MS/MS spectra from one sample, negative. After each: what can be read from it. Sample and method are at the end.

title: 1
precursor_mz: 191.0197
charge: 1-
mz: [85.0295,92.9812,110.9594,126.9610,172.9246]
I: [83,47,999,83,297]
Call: Reads as inorganic or metal-containing ion. The spectrum may be mixed. RT = 17.1 min Collision energy 35.

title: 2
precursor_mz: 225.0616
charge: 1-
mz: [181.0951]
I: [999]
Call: The ion is C7H13O8-. This scan alone may not settle the call. Some main peaks are unassigned, so the spectrum may be mixed. RT = 16.9 min Collision energy 35.

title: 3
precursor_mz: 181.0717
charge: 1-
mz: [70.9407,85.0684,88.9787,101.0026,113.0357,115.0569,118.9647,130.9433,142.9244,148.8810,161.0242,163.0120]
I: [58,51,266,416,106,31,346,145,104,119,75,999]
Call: Best ion formula, uncertain: C6H13O6-. Some main peaks are unassigned, so the spectrum may be mixed. The spectrum may be mixed. RT = 16.9 min Collision energy 35.

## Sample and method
Listed for the study as a whole: Petroselinum crispum, blank sample
MS platform: LTQ-FT (Thermo Fisher Scientific)
This injection: tissue: shoot; cultivar: Paramount; organism: Petroselinum crispum; treatment: greenhouse grown, 34S labeled
Study: LC-MS analysis of parsley
